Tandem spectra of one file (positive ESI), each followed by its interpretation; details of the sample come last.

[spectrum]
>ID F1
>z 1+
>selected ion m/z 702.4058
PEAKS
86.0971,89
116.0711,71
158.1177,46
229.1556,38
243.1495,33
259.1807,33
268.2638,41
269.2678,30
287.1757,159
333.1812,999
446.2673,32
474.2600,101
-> Best ion formula, uncertain: C36H56N5O9+. This scan alone may not settle the call. (p = 0.73). Retention time: 499 s.
Fragment ions: 86.0971 C5H12N+; 116.0711 C5H10NO2+; 158.1177 C8H16NO2+; 268.2638 C17H34NO+; 287.1757 C17H23N2O2+; 333.1812 C18H25N2O4+; 474.2600 C25H36N3O6+

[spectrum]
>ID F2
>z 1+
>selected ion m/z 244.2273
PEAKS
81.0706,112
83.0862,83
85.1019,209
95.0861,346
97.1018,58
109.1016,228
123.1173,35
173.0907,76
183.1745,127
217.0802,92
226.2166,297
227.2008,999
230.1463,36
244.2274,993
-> [M+H]+ of C14H29NO2; a weak lead is N-lauroylethanolamine, CCCCCCCCCCCC(=O)NCCO or something close to it. (p = 0.51). Retention time: 507 s.
Fragment ions: 81.0706 C6H9+; 83.0862 C6H11+; 85.1019 C6H13+; 95.0861 C7H11+; 97.1018 C7H13+; 109.1016 C8H13+; 183.1745 C12H23O+; 226.2166 C14H28NO+; 227.2008 C14H27O2+; 244.2274 C14H30NO2+ precursor
Chance of each structure for C14H29NO2 [M+H]+: N-lauroylethanolamine, CCCCCCCCCCCC(=O)NCCO (51%); N-(3-hydroxypropyl)undecanamide, CCCCCCCCCCC(=O)NCCCO (11%); 2-aminoethyl dodecanoate, CCCCCCCCCCCC(=O)OCCN (5%); something else (33%)

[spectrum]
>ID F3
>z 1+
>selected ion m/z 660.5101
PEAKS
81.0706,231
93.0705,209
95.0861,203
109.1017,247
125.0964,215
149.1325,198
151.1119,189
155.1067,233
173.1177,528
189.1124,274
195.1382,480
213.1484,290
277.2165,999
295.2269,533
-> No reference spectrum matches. Tentative formulas, best first: C42H66N3O3+ (95% of fragment height). Low-mass fragments fit 173.1177 C9H17O3+, 151.1119 C10H15O+, 149.1325 C11H17+, 125.0964 C8H13O+, 109.1017 C8H13+, 95.0861 C7H11+, 93.0705 C7H9+, 81.0706 C6H9+. Retention time: 541 s.

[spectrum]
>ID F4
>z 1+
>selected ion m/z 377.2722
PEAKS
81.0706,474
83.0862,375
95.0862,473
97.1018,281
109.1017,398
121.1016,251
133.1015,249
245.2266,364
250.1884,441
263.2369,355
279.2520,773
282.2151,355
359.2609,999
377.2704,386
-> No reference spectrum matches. No confident formula. Precursor loses H2O to 359.2609. Low-mass fragments fit 133.1015 C10H13+, 121.1016 C9H13+, 109.1017 C8H13+, 97.1018 C7H13+, 95.0862 C7H11+, 83.0862 C6H11+, 81.0706 C6H9+. Retention time: 548 s.

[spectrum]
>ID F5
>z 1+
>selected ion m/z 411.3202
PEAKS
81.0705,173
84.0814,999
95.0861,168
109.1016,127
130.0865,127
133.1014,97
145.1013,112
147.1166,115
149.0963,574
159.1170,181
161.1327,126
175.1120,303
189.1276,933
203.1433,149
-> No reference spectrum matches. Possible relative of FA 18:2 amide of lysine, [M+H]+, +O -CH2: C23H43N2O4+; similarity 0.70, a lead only. Tentative formulas, best first: C23H43N2O4+ (93% of fragment height). Low-mass fragments fit 161.1327 C12H17+, 159.1170 C12H15+, 149.0963 C10H13O+, 147.1166 C11H15+, 145.1013 C11H13+, 133.1014 C10H13+, 130.0865 C6H12NO2+, 109.1016 C8H13+, 95.0861 C7H11+, 84.0814 C5H10N+, 81.0705 C6H9+. Retention time: 551 s.

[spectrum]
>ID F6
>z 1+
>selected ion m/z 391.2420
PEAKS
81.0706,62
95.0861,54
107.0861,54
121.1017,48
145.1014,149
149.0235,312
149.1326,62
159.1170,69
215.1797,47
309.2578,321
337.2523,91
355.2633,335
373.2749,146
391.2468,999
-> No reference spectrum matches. No confident formula. Low-mass fragments fit 159.1170 C12H15+, 149.1326 C11H17+, 145.1014 C11H13+, 121.1017 C9H13+, 107.0861 C8H11+, 95.0861 C7H11+, 81.0706 C6H9+. Retention time: 551 s.

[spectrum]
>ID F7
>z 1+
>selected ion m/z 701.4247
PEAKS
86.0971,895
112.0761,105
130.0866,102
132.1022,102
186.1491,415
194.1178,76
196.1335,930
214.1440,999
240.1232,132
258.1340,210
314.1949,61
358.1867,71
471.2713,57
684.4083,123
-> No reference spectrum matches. No confident formula. Low-mass fragments fit 132.1022 C6H14NO2+, 130.0866 C6H12NO2+, 112.0761 C6H10NO+, 86.0971 C5H12N+. Retention time: 552 s.

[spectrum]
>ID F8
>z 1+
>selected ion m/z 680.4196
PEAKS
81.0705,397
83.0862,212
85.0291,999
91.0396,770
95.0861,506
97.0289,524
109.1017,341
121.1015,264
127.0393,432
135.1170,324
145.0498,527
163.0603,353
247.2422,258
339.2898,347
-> Best ion formula, uncertain: C33H62NO13+. Retention time: 552 s.
Fragment ions: 81.0705 C6H9+; 83.0862 C6H11+; 85.0291 C4H5O2+; 91.0396 C3H7O3+; 95.0861 C7H11+; 97.0289 C5H5O2+; 109.1017 C8H13+; 121.1015 C9H13+; 127.0393 C6H7O3+; 135.1170 C10H15+; 145.0498 C6H9O4+; 163.0603 C6H11O5+; 247.2422 C18H31+; 339.2898 C21H39O3+

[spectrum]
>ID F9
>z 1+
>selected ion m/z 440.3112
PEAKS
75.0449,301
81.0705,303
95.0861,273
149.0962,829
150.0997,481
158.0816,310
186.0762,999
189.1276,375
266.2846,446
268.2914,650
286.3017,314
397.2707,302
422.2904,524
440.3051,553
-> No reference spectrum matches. No confident formula. Low-mass fragments fit 158.0816 C7H12NO3+, 149.0962 C10H13O+, 95.0861 C7H11+, 81.0705 C6H9+, 75.0449 C3H7O2+. Retention time: 558 s.

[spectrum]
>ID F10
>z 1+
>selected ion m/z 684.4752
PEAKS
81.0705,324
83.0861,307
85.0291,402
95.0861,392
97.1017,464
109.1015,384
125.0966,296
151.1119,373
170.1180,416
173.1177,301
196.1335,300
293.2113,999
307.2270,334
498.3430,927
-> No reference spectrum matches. No confident formula. Low-mass fragments fit 173.1177 C9H17O3+, 170.1180 C9H16NO2+, 125.0966 C8H13O+, 109.1015 C8H13+, 97.1017 C7H13+, 95.0861 C7H11+, 85.0291 C4H5O2+, 83.0861 C6H11+, 81.0705 C6H9+. Retention time: 568 s.

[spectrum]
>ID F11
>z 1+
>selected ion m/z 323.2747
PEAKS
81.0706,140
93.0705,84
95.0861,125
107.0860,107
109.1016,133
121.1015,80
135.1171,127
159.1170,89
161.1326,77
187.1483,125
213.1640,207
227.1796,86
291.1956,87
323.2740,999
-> Best ion formula, uncertain: C24H35+. This ion alone may not settle the call. (p = 0.60). Retention time: 578 s.
Fragment ions: 81.0706 C6H9+; 93.0705 C7H9+; 95.0861 C7H11+; 107.0860 C8H11+; 109.1016 C8H13+; 121.1015 C9H13+; 135.1171 C10H15+; 159.1170 C12H15+; 161.1326 C12H17+; 187.1483 C14H19+; 213.1640 C16H21+; 227.1796 C17H23+; 323.2740 C24H35+ precursor

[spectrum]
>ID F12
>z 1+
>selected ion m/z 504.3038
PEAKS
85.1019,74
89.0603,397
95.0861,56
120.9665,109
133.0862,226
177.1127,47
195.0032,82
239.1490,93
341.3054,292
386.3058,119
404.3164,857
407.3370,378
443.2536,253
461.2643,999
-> Tentatively the lipid LPE 18:0 (C23H48NO7P, [M+Na]+). This scan alone may not settle the call. (p = 0.70). Retention time: 579 s.
Fragment ions: 85.1019 C6H13+; 89.0603 C4H9O2+; 95.0861 C7H11+; 133.0862 C6H13O3+; 177.1127 C8H17O4+; 195.0032 C3H9NaO6P+; 341.3054 C21H41O3+; 443.2536 C21H41NaO6P+; 461.2643 C21H43NaO7P+

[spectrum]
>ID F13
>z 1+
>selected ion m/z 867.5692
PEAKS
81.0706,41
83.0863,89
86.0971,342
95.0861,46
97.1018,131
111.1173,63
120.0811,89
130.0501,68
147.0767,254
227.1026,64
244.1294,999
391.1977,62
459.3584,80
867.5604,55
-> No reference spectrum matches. No confident formula. Low-mass fragments fit 147.0767 C5H11N2O3+, 130.0501 C5H8NO3+, 120.0811 C8H10N+, 111.1173 C8H15+, 97.1018 C7H13+, 86.0971 C5H12N+, 83.0863 C6H11+. Retention time: 586 s.

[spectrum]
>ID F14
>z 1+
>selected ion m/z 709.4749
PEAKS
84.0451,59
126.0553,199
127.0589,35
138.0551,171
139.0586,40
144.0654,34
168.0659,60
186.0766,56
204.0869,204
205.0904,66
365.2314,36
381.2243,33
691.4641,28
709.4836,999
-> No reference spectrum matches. No confident formula. Precursor loses H2O to 691.4641. Low-mass fragments fit 168.0659 C8H10NO3+, 144.0654 C6H10NO3+, 138.0551 C7H8NO2+, 126.0553 C6H8NO2+, 84.0451 C4H6NO+. Retention time: 590 s.

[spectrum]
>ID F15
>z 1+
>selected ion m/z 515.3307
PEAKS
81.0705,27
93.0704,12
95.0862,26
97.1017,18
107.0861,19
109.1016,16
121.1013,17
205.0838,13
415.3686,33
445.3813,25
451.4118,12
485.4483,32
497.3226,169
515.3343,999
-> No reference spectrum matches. Tentative formulas, best first: C30H47N2O3S+ (77% of fragment height). The first would be C30H46N2O3S as [M+H]+. If C30H47N2O3S+: main product ions: 497.3226 C30H45N2O2S+, 415.3686 C27H47N2O+, 121.1013 C9H13+, 109.1016 C8H13+, 107.0861 C8H11+, 97.1017 C7H13+, 95.0862 C7H11+, 93.0704 C7H9+, 81.0705 C6H9+. Retention time: 607 s.

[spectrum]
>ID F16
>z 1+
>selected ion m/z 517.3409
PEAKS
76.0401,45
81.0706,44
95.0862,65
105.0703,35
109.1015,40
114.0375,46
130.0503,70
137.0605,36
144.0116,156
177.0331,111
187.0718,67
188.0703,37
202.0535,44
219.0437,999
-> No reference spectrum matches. No confident formula. Low-mass fragments fit 130.0503 C5H8NO3+, 95.0862 C7H11+. Retention time: 608 s.

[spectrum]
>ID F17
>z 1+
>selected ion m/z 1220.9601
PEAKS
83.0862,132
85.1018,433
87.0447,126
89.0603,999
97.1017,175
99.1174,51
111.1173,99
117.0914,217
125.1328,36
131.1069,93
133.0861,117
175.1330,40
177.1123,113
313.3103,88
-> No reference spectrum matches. No confident formula. Low-mass fragments fit 133.0861 C6H13O3+, 131.1069 C7H15O2+, 117.0914 C6H13O2+, 111.1173 C8H15+, 99.1174 C7H15+, 97.1017 C7H13+, 89.0603 C4H9O2+, 87.0447 C4H7O2+, 85.1018 C6H13+, 83.0862 C6H11+. Retention time: 788 s.

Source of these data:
Sample origin: Mus musculus
Instrument: Q Exactive
Preparation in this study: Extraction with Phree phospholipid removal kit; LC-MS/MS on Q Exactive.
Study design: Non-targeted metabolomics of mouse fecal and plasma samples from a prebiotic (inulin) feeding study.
Treatment: inulin prebiotic
Extract: Phree phospholipid removal kit
Material: feces
Dataset: Plasma and Fecal Samples
